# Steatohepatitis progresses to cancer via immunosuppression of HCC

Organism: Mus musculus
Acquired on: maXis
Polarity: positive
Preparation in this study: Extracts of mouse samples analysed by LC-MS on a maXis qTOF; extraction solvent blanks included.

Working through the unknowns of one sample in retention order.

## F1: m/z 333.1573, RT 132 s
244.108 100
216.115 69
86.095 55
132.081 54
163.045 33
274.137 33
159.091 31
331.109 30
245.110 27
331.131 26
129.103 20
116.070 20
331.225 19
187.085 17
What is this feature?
Tentative composition C16H21N4O4+.
Chance of each structure for C16H20N4O4 [M+H]+: CC(NC(=O)C(Cc1c[nH]c2ccccc12)NC(=O)CN)C(=O)O (0.21); CC(NC(=O)CNC(=O)C(N)Cc1c[nH]c2ccccc12)C(=O)O (0.05); other (0.74)
Peaks: 116.070: C5H10NO2+; 129.103: C6H13N2O+; 132.081: C9H10N+; 159.091: C10H11N2+ (loss of C6H10N2O4); 216.115: C12H14N3O+ (loss of C4H7NO3); 244.108: C13H14N3O2+ (loss of C3H7NO2)

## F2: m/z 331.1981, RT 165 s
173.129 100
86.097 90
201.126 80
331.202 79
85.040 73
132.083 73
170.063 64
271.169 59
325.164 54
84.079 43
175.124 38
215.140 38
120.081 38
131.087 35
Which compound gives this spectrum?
Fragments with one fitting formula: 132.083 C9H10N+, 131.087 C10H11+, 86.097 C5H12N+, 85.040 C3H5N2O+. No confident formula. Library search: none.

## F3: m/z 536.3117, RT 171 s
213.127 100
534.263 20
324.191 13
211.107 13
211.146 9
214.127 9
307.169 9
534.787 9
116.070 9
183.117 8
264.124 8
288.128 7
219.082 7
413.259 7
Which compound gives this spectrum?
Fragments with one fitting formula: 116.070 C5H10NO2+. No confident formula. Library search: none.

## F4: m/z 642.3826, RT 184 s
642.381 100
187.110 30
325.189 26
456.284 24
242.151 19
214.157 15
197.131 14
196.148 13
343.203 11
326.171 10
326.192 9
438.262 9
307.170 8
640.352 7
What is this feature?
C29H52N7O9+; most likely C29H51N7O9 as [M+H]+. No structure assigned. This scan alone may not settle the call.
Peaks: 187.110: C8H15N2O3+; 197.131: C10H17N2O2+; 214.157: C10H20N3O2+; 242.151: C11H20N3O3+; 343.203: C20H27N2O3+; 642.381: C29H52N7O9+ (precursor)

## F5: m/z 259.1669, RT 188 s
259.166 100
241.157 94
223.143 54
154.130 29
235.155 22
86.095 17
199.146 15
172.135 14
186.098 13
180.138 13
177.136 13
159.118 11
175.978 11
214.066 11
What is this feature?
Mass differences fit H2O to 241.157, C2H4O2 to 199.146. No confident formula. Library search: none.

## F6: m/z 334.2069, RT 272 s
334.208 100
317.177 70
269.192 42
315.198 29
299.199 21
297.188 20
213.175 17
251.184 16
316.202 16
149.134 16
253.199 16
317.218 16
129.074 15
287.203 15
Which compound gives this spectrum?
Fragments with one fitting formula: 149.134 C11H17+. No confident formula. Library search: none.

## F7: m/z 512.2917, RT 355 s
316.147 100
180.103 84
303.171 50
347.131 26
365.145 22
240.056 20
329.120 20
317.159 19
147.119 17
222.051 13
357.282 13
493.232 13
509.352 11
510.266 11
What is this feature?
Fragments with one fitting formula: 147.119 C11H15+. No confident formula. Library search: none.

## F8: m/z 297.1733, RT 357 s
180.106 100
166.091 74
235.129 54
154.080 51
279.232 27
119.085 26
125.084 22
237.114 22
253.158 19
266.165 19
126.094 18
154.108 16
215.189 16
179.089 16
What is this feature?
Tentative composition C16H25O5+. The call may need more than this one scan. Some main peaks are unassigned, so the spectrum may be mixed.

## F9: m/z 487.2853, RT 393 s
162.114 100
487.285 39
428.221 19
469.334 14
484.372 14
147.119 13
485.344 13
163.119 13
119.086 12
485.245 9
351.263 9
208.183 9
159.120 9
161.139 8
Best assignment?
Fragments with one fitting formula: 161.139 C6H17N4O+. No confident formula. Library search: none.

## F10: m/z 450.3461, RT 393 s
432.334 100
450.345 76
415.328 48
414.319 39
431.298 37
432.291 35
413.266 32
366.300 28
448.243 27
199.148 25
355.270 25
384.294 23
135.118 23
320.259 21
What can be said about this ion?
Mass differences fit H2O to 432.334. Fragments with one fitting formula: 135.118 C10H15+. No confident formula. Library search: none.

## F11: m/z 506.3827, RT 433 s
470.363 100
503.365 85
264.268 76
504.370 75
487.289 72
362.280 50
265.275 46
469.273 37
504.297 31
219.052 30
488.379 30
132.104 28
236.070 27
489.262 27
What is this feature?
Composition C30H52NO5+; not identified further. This scan alone may not settle the call.

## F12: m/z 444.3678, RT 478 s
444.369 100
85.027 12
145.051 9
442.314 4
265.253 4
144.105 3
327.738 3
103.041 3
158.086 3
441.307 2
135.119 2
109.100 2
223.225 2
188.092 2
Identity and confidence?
Tentative composition C25H50NO5+. This scan alone may not settle the call.

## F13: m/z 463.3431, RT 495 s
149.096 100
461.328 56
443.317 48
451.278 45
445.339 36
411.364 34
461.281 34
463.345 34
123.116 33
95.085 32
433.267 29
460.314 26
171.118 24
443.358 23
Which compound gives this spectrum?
Tentative composition C28H47O5+.

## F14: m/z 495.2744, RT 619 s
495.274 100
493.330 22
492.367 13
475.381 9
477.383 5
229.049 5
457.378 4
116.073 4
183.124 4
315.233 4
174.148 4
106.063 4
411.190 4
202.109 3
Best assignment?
No confident formula. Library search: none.

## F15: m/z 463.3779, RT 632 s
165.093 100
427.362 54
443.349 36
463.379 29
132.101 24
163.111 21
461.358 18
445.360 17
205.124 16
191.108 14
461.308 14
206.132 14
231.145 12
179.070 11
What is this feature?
C29H51O4+; most likely C29H50O4 as [M+H]+. No structure assigned. This scan alone may not settle the call.
Chance of each structure for C29H50O4 [M+H]+: CC1=C(C)C(=O)C(CCC(C)(O)CCCC(C)CCCC(C)CCCC(C)CO)=C(C)C1=O (0.06); Cc1c(C)c2c(c(C)c1O)CCC(C)(CCCC(C)CCCC(C)(O)CCCC(C)(C)O)O2 (0.05); CC(=O)C12OC(C)(CCCC(C)CCCC(C)CCCC(C)C)CCC1(O)C(=O)C(C)=C2C (0.04); CC1=C(C)C(=O)C(CCC(C)(O)CCCC(C)CCCC(C)CCCC(C)(C)O)=C(C)C1=O (0.04); other (0.81)
Peaks: 163.111: C11H15O+; 165.093: C10H13O2+; 179.070: C10H11O3+; 191.108: C12H15O2+; 205.124: C13H17O2+; 427.362: C29H47O2+ (loss of 2 H2O); 463.379: C29H51O4+ (precursor)

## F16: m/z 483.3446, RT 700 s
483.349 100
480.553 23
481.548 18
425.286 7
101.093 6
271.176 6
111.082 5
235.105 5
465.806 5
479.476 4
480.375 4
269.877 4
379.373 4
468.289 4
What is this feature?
Fragments with one fitting formula: 111.082 C7H11O+. No confident formula. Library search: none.
